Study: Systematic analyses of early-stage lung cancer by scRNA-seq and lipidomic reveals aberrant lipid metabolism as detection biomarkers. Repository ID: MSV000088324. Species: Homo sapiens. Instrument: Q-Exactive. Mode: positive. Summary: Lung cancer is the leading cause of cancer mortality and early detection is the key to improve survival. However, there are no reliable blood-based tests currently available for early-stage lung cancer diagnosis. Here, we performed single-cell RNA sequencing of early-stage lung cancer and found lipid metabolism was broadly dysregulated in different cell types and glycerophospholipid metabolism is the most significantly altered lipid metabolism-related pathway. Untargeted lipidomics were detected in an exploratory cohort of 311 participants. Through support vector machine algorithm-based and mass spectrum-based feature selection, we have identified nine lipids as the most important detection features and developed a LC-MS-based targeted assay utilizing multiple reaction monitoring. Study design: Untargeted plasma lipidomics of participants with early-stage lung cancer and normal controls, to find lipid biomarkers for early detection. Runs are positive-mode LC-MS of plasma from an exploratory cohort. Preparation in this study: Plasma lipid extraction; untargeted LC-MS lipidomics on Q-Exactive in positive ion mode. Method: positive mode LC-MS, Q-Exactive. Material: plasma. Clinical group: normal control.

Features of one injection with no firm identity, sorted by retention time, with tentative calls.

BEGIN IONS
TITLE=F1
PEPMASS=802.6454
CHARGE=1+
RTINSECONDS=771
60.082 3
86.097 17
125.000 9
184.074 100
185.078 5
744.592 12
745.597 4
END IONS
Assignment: Tentatively the lipid SM 39:3;O3 (C44H85N2O7P, [M+NH4]+). (p = 0.61).
Peak assignments: 86.097 C5H12N+; 125.000 C2H6O4P+; 744.592 C42H83NO7P+

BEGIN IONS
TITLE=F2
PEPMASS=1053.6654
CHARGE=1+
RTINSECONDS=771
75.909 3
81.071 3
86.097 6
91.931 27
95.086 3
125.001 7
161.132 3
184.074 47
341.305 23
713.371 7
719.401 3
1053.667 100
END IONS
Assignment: Low-mass fragments fit 95.086 C7H11+, 86.097 C5H12N+, 81.071 C6H9+.

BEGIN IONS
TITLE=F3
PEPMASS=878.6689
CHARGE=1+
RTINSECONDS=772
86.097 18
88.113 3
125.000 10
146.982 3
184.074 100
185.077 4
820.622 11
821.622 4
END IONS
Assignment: Ion C51H93NO8P+, likely [M+H]+ of C51H92NO8P; structure open. (p = 0.82).
Peak assignments: 86.097 C5H12N+; 125.000 C2H6O4P+; 820.622 C48H87NO7P+

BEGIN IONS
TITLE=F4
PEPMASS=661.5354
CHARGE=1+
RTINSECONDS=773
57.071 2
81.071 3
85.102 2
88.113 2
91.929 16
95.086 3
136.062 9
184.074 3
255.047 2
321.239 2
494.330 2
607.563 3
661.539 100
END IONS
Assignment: Best ion formula, uncertain: C39H74NaO6+. A better scan would help confirm this.

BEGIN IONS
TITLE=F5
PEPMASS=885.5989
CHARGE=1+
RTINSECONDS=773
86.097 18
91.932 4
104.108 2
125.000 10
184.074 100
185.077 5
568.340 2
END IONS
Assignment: Best ion formula, uncertain: C48H87NO11P+. What was isolated is the M+1 isotope of that ion. (p = 0.71)

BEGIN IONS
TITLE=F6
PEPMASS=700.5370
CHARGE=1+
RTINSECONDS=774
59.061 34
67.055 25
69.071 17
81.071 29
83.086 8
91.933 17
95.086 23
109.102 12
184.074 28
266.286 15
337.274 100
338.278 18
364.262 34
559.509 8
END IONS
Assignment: Low-mass fragments fit 109.102 C8H13+, 95.086 C7H11+, 83.086 C6H11+, 81.071 C6H9+, 69.071 C5H9+, 67.055 C5H7+, 59.061 C2H7N2+.

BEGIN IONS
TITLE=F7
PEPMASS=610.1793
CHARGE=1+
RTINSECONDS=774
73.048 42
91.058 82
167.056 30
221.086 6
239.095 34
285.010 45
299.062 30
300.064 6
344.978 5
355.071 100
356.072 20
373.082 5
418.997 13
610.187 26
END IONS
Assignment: Likely siloxane background ion. (p = 0.95)

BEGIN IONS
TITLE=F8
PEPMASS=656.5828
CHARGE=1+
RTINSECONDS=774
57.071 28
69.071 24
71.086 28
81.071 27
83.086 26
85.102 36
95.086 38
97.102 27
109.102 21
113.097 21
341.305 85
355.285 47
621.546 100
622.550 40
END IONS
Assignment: Best ion formula, uncertain: C39H78NO6+.
Peak assignments: 57.071 C4H9+; 69.071 C5H9+; 71.086 C5H11+; 81.071 C6H9+; 83.086 C6H11+; 85.102 C6H13+; 95.086 C7H11+; 97.102 C7H13+; 109.102 C8H13+; 113.097 C7H13O+; 341.305 C21H41O3+; 355.285 C21H39O4+; 621.546 C39H73O5+

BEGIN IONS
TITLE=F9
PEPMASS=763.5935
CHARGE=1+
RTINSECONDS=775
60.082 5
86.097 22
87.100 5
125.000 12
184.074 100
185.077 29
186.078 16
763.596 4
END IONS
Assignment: Best ion formula, uncertain: C41H84N2O8P+. (p = 0.68).
Peak assignments: 60.082 C3H10N+; 86.097 C5H12N+; 125.000 C2H6O4P+; 763.596 C41H84N2O8P+ precursor

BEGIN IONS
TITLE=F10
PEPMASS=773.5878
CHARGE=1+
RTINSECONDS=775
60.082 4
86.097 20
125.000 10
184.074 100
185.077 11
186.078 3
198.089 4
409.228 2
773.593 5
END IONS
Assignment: Best ion formula, uncertain: C43H83NO8P+.

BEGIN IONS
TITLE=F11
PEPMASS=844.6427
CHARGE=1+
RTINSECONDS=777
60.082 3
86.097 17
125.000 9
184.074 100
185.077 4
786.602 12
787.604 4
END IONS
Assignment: Best ion formula, uncertain: C47H91NO9P+. Likely class: Glycerophospholipids. (p = 0.65).
Peak assignments: 86.097 C5H12N+; 125.000 C2H6O4P+; 786.602 C44H85NO8P+

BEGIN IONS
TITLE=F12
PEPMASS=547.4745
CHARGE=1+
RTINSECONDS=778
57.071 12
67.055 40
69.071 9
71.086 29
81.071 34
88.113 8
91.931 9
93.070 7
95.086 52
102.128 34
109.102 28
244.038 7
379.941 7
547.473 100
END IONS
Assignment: Low-mass fragments fit 109.102 C8H13+, 102.128 C6H16N+, 95.086 C7H11+, 93.070 C7H9+, 88.113 C5H14N+, 81.071 C6H9+, 71.086 C5H11+, 69.071 C5H9+, 67.055 C5H7+, 57.071 C4H9+.

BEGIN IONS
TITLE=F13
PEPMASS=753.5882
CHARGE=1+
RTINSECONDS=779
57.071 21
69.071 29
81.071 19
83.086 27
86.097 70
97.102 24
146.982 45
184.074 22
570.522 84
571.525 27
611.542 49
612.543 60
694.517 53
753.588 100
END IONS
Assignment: Ion C41H83N2NaO6P+, likely [M+Na]+ of C41H83N2O6P; structure open. (p = 0.75).
Peak assignments: 57.071 C4H9+; 69.071 C5H9+; 81.071 C6H9+; 83.086 C6H11+; 86.097 C5H12N+; 97.102 C7H13+; 612.543 C40H70NO3+; 694.517 C38H74NNaO6P+; 753.588 C41H83N2NaO6P+ precursor

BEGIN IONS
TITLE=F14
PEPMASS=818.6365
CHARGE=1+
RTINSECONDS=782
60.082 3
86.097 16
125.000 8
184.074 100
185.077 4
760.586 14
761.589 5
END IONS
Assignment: Best ion formula, uncertain: C47H90NNaO6P+. This ion alone may not settle the call. (p = 0.64).
Peak assignments: 86.097 C5H12N+

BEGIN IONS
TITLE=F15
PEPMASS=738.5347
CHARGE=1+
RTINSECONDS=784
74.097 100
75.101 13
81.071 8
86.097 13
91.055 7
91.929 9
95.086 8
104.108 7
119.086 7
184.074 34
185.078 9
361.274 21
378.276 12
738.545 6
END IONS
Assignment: Low-mass fragments fit 119.086 C9H11+, 104.108 C5H14NO+, 95.086 C7H11+, 91.055 C7H7+, 86.097 C5H12N+, 81.071 C6H9+, 74.097 C4H12N+.

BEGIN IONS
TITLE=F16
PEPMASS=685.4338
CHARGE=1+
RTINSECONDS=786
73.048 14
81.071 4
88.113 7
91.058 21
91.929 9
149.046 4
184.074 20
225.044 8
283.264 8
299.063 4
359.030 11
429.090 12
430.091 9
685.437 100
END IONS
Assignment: Low-mass fragments fit 88.113 C5H14N+, 81.071 C6H9+.

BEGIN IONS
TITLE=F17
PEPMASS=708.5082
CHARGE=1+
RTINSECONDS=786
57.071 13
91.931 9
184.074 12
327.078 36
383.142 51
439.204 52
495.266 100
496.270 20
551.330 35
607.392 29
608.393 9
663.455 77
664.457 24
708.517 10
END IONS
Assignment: Mass differences fit C2H7N to 663.455. Low-mass fragments fit 57.071 C4H9+.

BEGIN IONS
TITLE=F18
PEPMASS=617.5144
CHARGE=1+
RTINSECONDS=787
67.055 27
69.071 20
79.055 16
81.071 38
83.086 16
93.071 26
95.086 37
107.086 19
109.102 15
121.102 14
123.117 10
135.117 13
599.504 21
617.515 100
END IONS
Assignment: Best ion formula, uncertain: C39H69O5+. (p = 0.70).
Peak assignments: 67.055 C5H7+; 69.071 C5H9+; 79.055 C6H7+; 81.071 C6H9+; 83.086 C6H11+; 93.071 C7H9+; 95.086 C7H11+; 107.086 C8H11+; 109.102 C8H13+; 121.102 C9H13+; 123.117 C9H15+; 135.117 C10H15+; 599.504 C39H67O4+; 617.515 C39H69O5+ precursor

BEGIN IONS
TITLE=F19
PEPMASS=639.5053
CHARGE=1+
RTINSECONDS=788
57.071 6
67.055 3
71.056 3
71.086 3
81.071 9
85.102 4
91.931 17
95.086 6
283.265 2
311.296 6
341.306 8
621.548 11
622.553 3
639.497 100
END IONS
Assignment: Low-mass fragments fit 95.086 C7H11+, 85.102 C6H13+, 81.071 C6H9+, 71.086 C5H11+, 67.055 C5H7+, 57.071 C4H9+.

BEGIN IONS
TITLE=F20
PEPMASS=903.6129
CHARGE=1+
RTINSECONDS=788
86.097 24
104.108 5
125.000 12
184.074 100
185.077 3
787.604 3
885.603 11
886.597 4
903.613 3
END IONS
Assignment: Mass differences fit H2O to 885.603. Low-mass fragments fit 86.097 C5H12N+.

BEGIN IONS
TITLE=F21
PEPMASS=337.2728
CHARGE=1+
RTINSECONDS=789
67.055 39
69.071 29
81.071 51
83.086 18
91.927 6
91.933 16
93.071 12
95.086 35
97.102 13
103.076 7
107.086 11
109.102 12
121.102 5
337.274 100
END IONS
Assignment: Tentatively the lipid MG 18:2 (C21H38O4, [M+H-H2O]+). (p = 0.69).
Peak assignments: 67.055 C5H7+; 69.071 C5H9+; 81.071 C6H9+; 83.086 C6H11+; 93.071 C7H9+; 95.086 C7H11+; 97.102 C7H13+; 103.076 C5H11O2+; 107.086 C8H11+; 109.102 C8H13+; 121.102 C9H13+; 337.274 C21H37O3+ precursor

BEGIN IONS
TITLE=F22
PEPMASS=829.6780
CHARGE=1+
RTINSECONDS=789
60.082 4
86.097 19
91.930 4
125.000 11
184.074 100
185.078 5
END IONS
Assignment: Best ion formula, uncertain: C47H94N2O7P+. (p = 0.64).
Peak assignments: 86.097 C5H12N+

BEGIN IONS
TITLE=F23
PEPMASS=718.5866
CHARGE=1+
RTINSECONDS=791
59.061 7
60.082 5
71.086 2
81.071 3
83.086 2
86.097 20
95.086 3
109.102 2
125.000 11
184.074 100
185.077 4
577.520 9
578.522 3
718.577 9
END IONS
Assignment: Formula candidates: C39H81N3O6P+, score 0.19. Low-mass fragments fit 86.097 C5H12N+, 59.061 C2H7N2+.

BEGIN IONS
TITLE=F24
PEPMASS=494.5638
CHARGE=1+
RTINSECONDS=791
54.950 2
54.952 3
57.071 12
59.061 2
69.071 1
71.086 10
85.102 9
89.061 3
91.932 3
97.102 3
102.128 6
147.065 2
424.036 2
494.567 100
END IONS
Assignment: Formula candidates: C34H72N+, score 0.46. Low-mass fragments fit 102.128 C6H16N+, 97.102 C7H13+, 89.061 C4H9O2+, 85.102 C6H13+, 71.086 C5H11+, 69.071 C5H9+, 59.061 C2H7N2+, 57.071 C4H9+. Possible markers: 89.061 (polyethylene glycol unit).

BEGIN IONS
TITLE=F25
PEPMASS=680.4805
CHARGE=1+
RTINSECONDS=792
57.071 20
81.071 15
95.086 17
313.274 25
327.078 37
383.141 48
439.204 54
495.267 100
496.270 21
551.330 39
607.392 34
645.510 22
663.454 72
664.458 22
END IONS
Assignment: [M+NH4]+ of C42H63O4P, probably Tris(2,4-di-tert-butylphenyl)phosphate, CC(C)(C)c1ccc(OP(=O)(Oc2ccc(C(C)(C)C)cc2C(C)(C)C)Oc2ccc(C(C)(C)C)cc2C(C)(C)C)c(C(C)(C)C)c1. Likely class: Organic phosphoric acids and derivatives. (p = 0.82).
Peak assignments: 57.071 C4H9+ from *C(C)(C)C; 81.071 C6H9+; 95.086 C7H11+; 327.078 C18H16O4P+; 383.141 C22H24O4P+; 439.204 C26H32O4P+; 495.267 C30H40O4P+; 551.330 C34H48O4P+; 607.392 C38H56O4P+; 663.454 C42H64O4P+
Candidates for C42H63O4P [M+NH4]+, with the chance of each: Tris(2,4-di-tert-butylphenyl)phosphate, CC(C)(C)c1ccc(OP(=O)(Oc2ccc(C(C)(C)C)cc2C(C)(C)C)Oc2ccc(C(C)(C)C)cc2C(C)(C)C)c(C(C)(C)C)c1, p=0.82; something else, p=0.18

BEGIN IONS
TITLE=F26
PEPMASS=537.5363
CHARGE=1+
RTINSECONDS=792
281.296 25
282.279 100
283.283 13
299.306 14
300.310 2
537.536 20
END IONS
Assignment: [M+H]+ of C34H68N2O2; a weak lead is N-[2-(hexadecanoylamino)ethyl]hexadecanamide, CCCCCCCCCCCCCCCC(=O)NCCNC(=O)CCCCCCCCCCCCCCC or something close to it. (p = 0.68).
Peak assignments: 281.296 C18H37N2+; 282.279 C18H36NO+; 299.306 C18H39N2O+; 537.536 C34H69N2O2+ precursor
Candidates for C34H68N2O2 [M+H]+, with the chance of each: N-[2-(hexadecanoylamino)ethyl]hexadecanamide, CCCCCCCCCCCCCCCC(=O)NCCNC(=O)CCCCCCCCCCCCCCC, p=0.68; something else, p=0.32

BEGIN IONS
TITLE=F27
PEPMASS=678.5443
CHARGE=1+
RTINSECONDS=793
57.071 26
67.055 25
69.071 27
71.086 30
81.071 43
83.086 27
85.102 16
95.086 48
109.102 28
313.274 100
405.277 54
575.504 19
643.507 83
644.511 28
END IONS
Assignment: Formula candidates: C37H77NO7P+, score 0.53. Top candidate: [M+H]+ of C37H76NO7P. Under C37H77NO7P+: fragments: 643.507 C37H72O6P+, 575.504 C37H67O4+, 405.277 C21H42O5P+, 313.274 C19H37O3+, 109.102 C8H13+, 95.086 C7H11+, 85.102 C6H13+, 83.086 C6H11+, 81.071 C6H9+, 71.086 C5H11+, 69.071 C5H9+, 67.055 C5H7+, 57.071 C4H9+. Mass differences fit H2O + NH3 to 643.507.

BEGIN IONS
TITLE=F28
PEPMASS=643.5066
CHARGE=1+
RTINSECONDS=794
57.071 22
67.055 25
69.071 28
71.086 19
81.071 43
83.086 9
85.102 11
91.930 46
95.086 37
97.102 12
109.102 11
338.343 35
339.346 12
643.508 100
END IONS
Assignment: Low-mass fragments fit 109.102 C8H13+, 97.102 C7H13+, 95.086 C7H11+, 85.102 C6H13+, 83.086 C6H11+, 81.071 C6H9+, 71.086 C5H11+, 69.071 C5H9+, 67.055 C5H7+, 57.071 C4H9+.

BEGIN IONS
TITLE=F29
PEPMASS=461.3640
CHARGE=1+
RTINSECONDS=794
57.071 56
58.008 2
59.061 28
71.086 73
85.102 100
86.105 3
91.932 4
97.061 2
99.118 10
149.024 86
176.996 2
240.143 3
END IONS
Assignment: [M+H]+ of C29H48O4; a weak lead is CC(C)CCCCCCCCOC(=O)c1ccccc1C(=O)OCCCCCCCC(C)C or something close to it. (p = 0.51).
Peak assignments: 57.071 C4H9+; 71.086 C5H11+; 85.102 C6H13+; 99.118 C7H15+; 149.024 C8H5O3+
Candidates for C29H48O4 [M+H]+, with the chance of each: CC(C)CCCCCCCCOC(=O)c1ccccc1C(=O)OCCCCCCCC(C)C, p=0.11; 1-O-decyl 2-O-undecyl benzene-1,2-dicarboxylate, CCCCCCCCCCCOC(=O)c1ccccc1C(=O)OCCCCCCCCCC, p=0.08; CC(C)CCCCCCCCCCOC(=O)c1ccccc1C(=O)OCCCCCC(C)C, p=0.05; 1-O-decyl 2-O-(9-methyldecyl) benzene-1,2-dicarboxylate, CCCCCCCCCCOC(=O)c1ccccc1C(=O)OCCCCCCCCC(C)C, p=0.04; 2-O-(8-methylnonyl) 1-O-undecyl benzene-1,2-dicarboxylate, CCCCCCCCCCCOC(=O)c1ccccc1C(=O)OCCCCCCCC(C)C, p=0.03; something else, p=0.69
